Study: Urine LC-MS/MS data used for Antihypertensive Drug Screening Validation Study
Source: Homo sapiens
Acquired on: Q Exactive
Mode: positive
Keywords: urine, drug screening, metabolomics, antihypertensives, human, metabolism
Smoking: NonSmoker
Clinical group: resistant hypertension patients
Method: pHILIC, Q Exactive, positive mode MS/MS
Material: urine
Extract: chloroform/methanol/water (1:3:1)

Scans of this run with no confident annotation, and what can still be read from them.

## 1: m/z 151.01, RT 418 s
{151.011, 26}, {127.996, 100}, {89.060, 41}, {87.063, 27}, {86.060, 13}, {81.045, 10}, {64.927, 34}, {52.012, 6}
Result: Unknown.

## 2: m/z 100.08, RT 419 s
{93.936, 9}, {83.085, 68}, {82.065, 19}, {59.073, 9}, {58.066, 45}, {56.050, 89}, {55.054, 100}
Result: Not annotated.

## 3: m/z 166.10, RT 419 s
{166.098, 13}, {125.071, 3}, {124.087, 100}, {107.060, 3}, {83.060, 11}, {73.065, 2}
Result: No annotation.

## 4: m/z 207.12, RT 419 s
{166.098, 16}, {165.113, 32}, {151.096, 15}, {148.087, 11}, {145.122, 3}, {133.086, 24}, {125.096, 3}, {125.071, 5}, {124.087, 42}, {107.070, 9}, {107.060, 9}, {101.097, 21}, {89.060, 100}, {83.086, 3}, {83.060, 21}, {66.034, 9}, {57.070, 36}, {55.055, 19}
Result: Small ions: 133.086 C6H13O3+, 124.087 C6H10N3+, 83.060 C4H7N2+, 66.034 C4H4N+, 57.070 C4H9+, 55.055 C4H7+. Possible markers: 133.086 (polyethylene glycol unit).

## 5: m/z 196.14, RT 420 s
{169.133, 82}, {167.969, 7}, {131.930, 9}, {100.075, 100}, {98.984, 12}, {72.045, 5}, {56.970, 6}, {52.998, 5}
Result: Small ions: 100.075 C5H10NO+.

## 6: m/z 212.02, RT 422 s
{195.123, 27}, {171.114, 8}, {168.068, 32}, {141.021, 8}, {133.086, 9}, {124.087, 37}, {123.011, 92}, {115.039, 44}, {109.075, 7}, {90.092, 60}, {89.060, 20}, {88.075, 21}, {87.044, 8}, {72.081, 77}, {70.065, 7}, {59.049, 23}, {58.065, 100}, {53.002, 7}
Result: No confident match or formula.

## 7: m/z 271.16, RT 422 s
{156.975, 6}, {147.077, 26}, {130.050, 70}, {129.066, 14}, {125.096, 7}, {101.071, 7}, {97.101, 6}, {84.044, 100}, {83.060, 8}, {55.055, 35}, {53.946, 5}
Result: Small ions: 101.071 C4H9N2O+, 84.044 C4H6NO+, 83.060 C4H7N2+, 55.055 C4H7+. Possible markers: 84.044 (glutamate or glutamine fragment).

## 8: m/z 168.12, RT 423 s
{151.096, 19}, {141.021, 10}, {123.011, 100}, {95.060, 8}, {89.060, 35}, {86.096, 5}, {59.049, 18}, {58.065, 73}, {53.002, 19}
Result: Unassigned.

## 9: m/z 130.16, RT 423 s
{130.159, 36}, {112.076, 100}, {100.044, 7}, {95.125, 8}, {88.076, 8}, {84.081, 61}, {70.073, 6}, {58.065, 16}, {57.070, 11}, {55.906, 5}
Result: Small ions: 58.065 C3H8N+, 57.070 C4H9+.

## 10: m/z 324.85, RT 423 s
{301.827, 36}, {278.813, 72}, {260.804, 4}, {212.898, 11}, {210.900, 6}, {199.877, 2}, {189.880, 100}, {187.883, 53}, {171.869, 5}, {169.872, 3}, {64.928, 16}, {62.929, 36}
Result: Reads as inorganic or metal-containing ion.

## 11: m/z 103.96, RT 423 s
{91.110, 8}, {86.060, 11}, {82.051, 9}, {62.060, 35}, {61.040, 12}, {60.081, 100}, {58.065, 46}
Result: Unknown.

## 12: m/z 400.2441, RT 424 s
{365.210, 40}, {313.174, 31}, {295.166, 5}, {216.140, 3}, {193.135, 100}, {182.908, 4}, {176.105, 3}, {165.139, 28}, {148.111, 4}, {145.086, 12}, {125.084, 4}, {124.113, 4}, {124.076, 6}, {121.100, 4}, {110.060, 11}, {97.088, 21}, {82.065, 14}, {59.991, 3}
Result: Small ions: 165.139 C10H17N2+, 145.086 C7H13O3+, 124.076 C7H10NO+, 110.060 C6H8NO+, 82.065 C5H8N+.

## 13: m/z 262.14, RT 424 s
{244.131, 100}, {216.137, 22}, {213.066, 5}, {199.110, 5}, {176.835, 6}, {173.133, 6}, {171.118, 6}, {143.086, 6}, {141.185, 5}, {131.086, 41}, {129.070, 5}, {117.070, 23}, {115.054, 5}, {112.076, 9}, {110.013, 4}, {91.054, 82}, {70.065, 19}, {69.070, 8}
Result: Small ions: 112.076 C6H10NO+, 91.054 C7H7+, 70.065 C4H8N+, 69.070 C5H9+. Possible markers: 91.054 (benzyl or tropylium), 70.065 (proline immonium).

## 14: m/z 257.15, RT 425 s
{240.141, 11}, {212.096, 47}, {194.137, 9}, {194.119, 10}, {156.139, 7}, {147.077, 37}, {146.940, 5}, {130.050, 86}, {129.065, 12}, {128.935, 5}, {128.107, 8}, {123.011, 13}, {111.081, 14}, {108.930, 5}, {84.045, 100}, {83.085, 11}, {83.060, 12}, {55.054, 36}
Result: Small ions: 147.077 C5H11N2O3+, 130.050 C5H8NO3+, 129.065 C5H9N2O2+, 128.107 C7H14NO+, 111.081 C7H11O+, 84.045 C4H6NO+, 83.085 C6H11+, 83.060 C4H7N2+, 55.054 C4H7+. Possible markers: 84.045 (glutamate or glutamine fragment).

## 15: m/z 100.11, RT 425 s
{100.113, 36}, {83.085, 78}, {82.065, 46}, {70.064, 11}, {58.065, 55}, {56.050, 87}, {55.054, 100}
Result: Small ions: 83.085 C6H11+.

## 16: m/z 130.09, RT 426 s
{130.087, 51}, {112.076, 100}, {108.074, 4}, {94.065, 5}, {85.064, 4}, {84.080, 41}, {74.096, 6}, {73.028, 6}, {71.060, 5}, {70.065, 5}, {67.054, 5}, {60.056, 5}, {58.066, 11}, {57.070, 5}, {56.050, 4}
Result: No confident match or formula.

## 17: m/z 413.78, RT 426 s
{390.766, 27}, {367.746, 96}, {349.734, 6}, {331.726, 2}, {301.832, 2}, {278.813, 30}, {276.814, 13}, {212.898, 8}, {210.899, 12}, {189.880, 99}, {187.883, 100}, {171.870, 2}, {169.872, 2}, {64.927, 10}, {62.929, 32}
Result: Reads as inorganic or metal-containing ion.

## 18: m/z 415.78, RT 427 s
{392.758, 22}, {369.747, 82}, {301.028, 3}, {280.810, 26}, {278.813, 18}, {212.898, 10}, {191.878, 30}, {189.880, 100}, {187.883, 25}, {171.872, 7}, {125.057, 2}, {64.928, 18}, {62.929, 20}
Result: Reads as inorganic or metal-containing ion.

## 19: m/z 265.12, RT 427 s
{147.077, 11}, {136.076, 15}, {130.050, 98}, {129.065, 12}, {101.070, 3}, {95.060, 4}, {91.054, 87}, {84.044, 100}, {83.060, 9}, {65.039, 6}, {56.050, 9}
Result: Small ions: 147.077 C5H11N2O3+, 136.076 C8H10NO+, 130.050 C5H8NO3+, 129.065 C5H9N2O2+, 91.054 C7H7+, 84.044 C4H6NO+, 83.060 C4H7N2+, 65.039 C5H5+, 56.050 C3H6N+. Possible markers: 91.054 (benzyl or tropylium), 84.044 (glutamate or glutamine fragment).

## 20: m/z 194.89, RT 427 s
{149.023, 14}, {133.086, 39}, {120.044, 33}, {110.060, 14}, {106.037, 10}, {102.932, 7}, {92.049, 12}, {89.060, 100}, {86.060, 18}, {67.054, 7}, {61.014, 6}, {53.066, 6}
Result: No confident match or formula.

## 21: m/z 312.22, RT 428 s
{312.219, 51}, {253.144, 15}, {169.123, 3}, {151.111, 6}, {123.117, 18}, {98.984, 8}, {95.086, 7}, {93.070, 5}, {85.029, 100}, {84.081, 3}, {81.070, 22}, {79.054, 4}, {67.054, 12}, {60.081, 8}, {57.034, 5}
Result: Small ions: 123.117 C9H15+, 95.086 C7H11+, 85.029 C4H5O2+, 81.070 C6H9+, 67.054 C5H7+, 60.081 C3H10N+. Possible markers: 85.029 (the acylcarnitine marker).

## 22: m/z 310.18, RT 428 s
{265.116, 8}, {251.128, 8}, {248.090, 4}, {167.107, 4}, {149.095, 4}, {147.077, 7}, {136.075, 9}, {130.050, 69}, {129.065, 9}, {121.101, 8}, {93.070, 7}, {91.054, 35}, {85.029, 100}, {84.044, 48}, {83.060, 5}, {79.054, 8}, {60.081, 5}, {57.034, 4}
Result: Small ions: 147.077 C5H11N2O3+, 136.075 C8H10NO+, 121.101 C9H13+, 93.070 C7H9+, 91.054 C7H7+, 85.029 C4H5O2+, 84.044 C4H6NO+, 79.054 C6H7+. Possible markers: 91.054 (benzyl or tropylium), 85.029 (the acylcarnitine marker), 84.044 (glutamate or glutamine fragment).

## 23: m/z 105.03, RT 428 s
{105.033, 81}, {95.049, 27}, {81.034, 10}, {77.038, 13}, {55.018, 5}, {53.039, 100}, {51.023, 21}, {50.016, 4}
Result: Small ions: 81.034 C5H5O+, 55.018 C3H3O+, 53.039 C4H5+, 51.023 C4H3+.

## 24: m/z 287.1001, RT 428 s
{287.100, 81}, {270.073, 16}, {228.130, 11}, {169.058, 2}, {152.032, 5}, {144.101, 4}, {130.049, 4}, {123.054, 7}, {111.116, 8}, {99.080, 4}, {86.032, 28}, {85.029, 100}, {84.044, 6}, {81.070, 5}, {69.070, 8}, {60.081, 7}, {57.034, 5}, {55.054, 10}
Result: Small ions: 85.029 C4H5O2+, 84.044 C4H6NO+, 69.070 C5H9+, 60.081 C3H10N+, 57.034 C3H5O+, 55.054 C4H7+. Possible markers: 85.029 (the acylcarnitine marker).

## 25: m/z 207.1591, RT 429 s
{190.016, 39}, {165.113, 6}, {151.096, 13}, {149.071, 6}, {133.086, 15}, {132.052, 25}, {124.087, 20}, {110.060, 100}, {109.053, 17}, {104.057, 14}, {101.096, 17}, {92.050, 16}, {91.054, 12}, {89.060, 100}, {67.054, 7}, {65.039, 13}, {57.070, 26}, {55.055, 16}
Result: Small ions: 165.113 C8H13N4+, 133.086 C6H13O3+, 124.087 C6H10N3+, 101.096 C6H13O+, 92.050 C6H6N+, 89.060 C4H9O2+, 57.070 C4H9+. Possible markers: 89.060 (polyethylene glycol unit).
